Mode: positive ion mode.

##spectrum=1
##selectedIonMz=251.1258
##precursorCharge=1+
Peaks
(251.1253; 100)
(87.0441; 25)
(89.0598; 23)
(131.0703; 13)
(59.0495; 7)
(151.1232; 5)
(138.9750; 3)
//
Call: Best ion formula, uncertain: C12H20NaO4+. May be an in-source fragment. (p = 0.51). RT = 2.0 min.
Assigned peaks: 59.0495 C3H7O+; 87.0441 C4H7O2+; 89.0598 C4H9O2+; 131.0703 C6H11O3+; 251.1253 C12H20NaO4+ (precursor)

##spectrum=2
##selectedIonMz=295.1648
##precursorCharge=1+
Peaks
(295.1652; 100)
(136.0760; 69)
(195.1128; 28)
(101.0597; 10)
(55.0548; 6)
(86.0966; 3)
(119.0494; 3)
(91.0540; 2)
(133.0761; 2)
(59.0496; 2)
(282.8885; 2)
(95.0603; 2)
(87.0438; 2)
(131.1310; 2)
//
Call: [M+H]+ of C15H22N2O4; probably H-Tyr-Leu-OH, CC(C)CC(NC(=O)C(N)Cc1ccc(O)cc1)C(=O)O or a near isomer. Likely class: Carboxylic acids and derivatives. (p = 0.85). RT = 2.0 min.
Assigned peaks: 55.0548 C4H7+; 86.0966 C5H12N+; 101.0597 C5H9O2+; 119.0494 C8H7O+; 136.0760 C8H10NO+; 195.1128 C10H15N2O2+; 295.1652 C15H23N2O4+ (precursor)
Candidates for C15H22N2O4 [M+H]+, with the chance of each: 0.15 H-Tyr-Ile-OH, CCC(C)C(NC(=O)C(N)Cc1ccc(O)cc1)C(=O)O; 0.09 H-Tyr-Leu-OH, CC(C)CC(NC(=O)C(N)Cc1ccc(O)cc1)C(=O)O; 0.76 other

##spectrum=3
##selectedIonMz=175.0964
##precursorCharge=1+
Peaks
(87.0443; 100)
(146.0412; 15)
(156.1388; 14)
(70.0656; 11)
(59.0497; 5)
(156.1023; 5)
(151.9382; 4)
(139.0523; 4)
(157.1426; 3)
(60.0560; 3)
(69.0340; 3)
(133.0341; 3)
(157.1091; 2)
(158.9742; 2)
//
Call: By mass alone: 87.0443 C4H7O2+, 70.0656 C4H8N+. Formula: undetermined. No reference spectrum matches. RT = 2.0 min

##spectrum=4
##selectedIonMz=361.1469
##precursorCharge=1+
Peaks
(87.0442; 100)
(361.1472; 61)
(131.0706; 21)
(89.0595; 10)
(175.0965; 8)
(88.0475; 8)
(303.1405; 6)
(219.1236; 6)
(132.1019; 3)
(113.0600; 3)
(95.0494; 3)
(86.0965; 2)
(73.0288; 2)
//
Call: Best ion formula, uncertain: C14H26NaO9+. (p = 0.60). RT = 2.0 min.
Assigned peaks: 87.0442 C4H7O2+; 89.0595 C4H9O2+; 131.0706 C6H11O3+; 175.0965 C8H15O4+; 219.1236 C10H19O5+; 303.1405 C12H24NaO7+ (C2H2O2 lost); 361.1472 C14H26NaO9+ (precursor)
Candidates for C14H26O9 [M+Na]+, with the chance of each: 0.48 CC(=O)OCCOCCOCCOCCOCCOCC(=O)O; 0.52 other

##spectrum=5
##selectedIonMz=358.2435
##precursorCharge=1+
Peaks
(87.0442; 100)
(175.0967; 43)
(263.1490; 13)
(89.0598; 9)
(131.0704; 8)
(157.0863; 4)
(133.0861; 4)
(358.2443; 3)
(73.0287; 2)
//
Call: By mass alone: 131.0704 C6H11O3+, 89.0598 C4H9O2+, 87.0442 C4H7O2+. Formula: undetermined. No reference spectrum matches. RT = 2.1 min

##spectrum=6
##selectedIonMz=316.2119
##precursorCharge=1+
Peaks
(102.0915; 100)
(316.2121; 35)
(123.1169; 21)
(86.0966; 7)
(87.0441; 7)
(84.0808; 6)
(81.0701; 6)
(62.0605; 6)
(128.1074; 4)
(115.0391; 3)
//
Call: Likely formula C16H29NO5 ([M+H]+, ion C16H30NO5+). Likely class: Fatty Acyls. (p = 0.89). RT = 2.1 min.
Assigned peaks: 62.0605 C2H8NO+; 81.0701 C6H9+; 84.0808 C5H10N+; 86.0966 C5H12N+; 87.0441 C4H7O2+; 102.0915 C5H12NO+; 123.1169 C9H15+; 128.1074 C7H14NO+; 316.2121 C16H30NO5+ (precursor)
Candidates for C16H29NO5 [M+H]+, with the chance of each: 0.11 COC(=O)CCC(=O)OCCN1C(C)(C)CC(O)CC1(C)C; 0.03 CC1(C)CC(OC(=O)CCCC(=O)O)CC(C)(C)N1CCO (in silico); 0.03 COC(=O)CCC(=O)OC1CC(C)(C)N(CCO)C(C)(C)C1 (in silico); 0.83 other

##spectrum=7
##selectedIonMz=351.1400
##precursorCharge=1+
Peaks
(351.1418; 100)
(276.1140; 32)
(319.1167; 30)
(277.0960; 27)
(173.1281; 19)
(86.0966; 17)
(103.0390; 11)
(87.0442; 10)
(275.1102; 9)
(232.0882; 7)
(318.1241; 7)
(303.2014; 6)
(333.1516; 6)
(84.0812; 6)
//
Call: By mass alone: 103.0390 C4H7O3+, 87.0442 C4H7O2+, 86.0966 C5H12N+, 84.0812 C5H10N+. Commonly read as 86.0966 (leucine or isoleucine immonium), 84.0812 (lysine or pipecolate immonium), though other structures fit. Formula: undetermined. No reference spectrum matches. RT = 2.1 min

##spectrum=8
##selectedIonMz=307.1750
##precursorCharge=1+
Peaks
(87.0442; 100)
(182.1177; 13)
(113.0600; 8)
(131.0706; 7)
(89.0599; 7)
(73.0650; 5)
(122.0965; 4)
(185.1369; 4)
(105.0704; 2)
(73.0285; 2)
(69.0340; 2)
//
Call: Tentative formulas, best first: C14H27O7+, score 0.67. If right, neutral C14H26O7, [M+H]+. If C14H27O7+: peaks explained: 131.0706 C6H11O3+, 113.0600 C6H9O2+, 89.0599 C4H9O2+, 87.0442 C4H7O2+, 73.0650 C4H9O+. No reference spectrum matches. RT = 2.1 min

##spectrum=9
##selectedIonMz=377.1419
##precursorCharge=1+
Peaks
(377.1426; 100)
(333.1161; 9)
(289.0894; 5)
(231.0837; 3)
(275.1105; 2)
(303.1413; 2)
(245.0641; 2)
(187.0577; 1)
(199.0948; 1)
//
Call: Best ion formula, uncertain: C14H26NaO10+. (p = 0.50). RT = 2.1 min.
Assigned peaks: 187.0577 C6H12NaO5+; 199.0948 C8H16NaO4+; 231.0837 C8H16NaO6+; 245.0641 C8H14NaO7+; 275.1105 C10H20NaO7+; 289.0894 C10H18NaO8+ (C4H8O2 lost); 303.1413 C12H24NaO7+ (C2H2O3 lost); 333.1161 C12H22NaO9+ (C2H4O lost); 377.1426 C14H26NaO10+ (precursor)

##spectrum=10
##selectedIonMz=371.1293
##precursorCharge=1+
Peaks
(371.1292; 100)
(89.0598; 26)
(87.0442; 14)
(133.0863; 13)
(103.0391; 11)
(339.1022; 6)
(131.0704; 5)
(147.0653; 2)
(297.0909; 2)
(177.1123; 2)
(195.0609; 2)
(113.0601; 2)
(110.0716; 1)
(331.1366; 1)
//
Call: By mass alone: 131.0704 C6H11O3+, 113.0601 C6H9O2+, 103.0391 C4H7O3+, 89.0598 C4H9O2+, 87.0442 C4H7O2+. Commonly read as 89.0598 (polyethylene glycol unit), though other structures fit. Tentative formulas, best first: C21H20FO5+, score 0.35. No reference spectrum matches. RT = 2.1 min

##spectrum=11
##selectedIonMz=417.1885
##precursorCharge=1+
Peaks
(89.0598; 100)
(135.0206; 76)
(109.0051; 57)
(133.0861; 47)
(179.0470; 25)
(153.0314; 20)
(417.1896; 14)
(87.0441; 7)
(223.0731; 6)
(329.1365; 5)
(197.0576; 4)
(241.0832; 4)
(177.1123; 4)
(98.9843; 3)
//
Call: By mass alone: 89.0598 C4H9O2+, 87.0441 C4H7O2+. Commonly read as 89.0598 (polyethylene glycol unit), though other structures fit. Tentative formulas, best first: C21H30NaO7+, score 0.17; C16H34O10P+, score 0.15. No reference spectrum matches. RT = 2.1 min

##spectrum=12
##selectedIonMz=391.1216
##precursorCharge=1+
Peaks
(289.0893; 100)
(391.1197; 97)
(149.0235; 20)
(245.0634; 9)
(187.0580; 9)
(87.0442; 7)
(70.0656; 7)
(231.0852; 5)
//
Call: By mass alone: 87.0442 C4H7O2+, 70.0656 C4H8N+. Formula: undetermined. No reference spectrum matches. RT = 2.1 min

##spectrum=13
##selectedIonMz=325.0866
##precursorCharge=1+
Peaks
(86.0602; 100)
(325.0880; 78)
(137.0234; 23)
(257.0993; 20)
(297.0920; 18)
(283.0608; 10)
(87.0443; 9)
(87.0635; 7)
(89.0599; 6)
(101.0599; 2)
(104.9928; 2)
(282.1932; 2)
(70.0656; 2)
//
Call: Mass differences fit CO to 297.0920. By mass alone: 89.0599 C4H9O2+, 87.0443 C4H7O2+, 86.0602 C4H8NO+. Tentative formulas, best first: C10H17N2O10+, score 0.24. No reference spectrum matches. RT = 2.1 min

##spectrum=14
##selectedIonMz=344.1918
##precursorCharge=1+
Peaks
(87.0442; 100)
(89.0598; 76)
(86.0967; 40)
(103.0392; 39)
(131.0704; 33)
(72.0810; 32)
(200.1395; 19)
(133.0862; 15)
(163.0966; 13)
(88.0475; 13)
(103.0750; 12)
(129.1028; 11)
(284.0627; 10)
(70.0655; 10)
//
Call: Best ion formula, uncertain: C13H30NO9+. This scan alone may not settle the call. (p = 0.80). RT = 2.1 min.
Assigned peaks: 87.0442 C4H7O2+; 89.0598 C4H9O2+; 103.0392 C4H7O3+; 103.0750 C5H11O2+; 131.0704 C6H11O3+; 163.0966 C7H15O4+

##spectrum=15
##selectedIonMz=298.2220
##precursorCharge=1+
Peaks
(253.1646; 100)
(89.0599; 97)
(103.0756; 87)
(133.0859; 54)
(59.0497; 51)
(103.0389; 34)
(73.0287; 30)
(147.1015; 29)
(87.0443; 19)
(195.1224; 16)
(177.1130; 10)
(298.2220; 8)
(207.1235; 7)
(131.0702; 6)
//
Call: Best ion formula, uncertain: C13H32NO6+. (p = 0.69). RT = 2.1 min.
Assigned peaks: 59.0497 C3H7O+; 73.0287 C3H5O2+; 87.0443 C4H7O2+; 89.0599 C4H9O2+; 103.0389 C4H7O3+; 103.0756 C5H11O2+; 131.0702 C6H11O3+; 147.1015 C7H15O3+; 195.1224 C8H19O5+; 253.1646 C11H25O6+ (C2H7N lost); 298.2220 C13H32NO6+ (precursor)
Candidates for C13H28O6 [M+NH4]+, with the chance of each: 0.12 1,1-diethoxy-2-[2-[2-(2-methoxyethoxy)ethoxy]ethoxy]ethane, CCOC(COCCOCCOCCOC)OCC; 0.88 other

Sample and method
Source: Homo sapiens
Mass spectrometer: Q Exactive
Swab type: S1
Method: C18 RP-UHPLC Q Exactive positive
Material: feces
Extract: 90% ethanol
Title: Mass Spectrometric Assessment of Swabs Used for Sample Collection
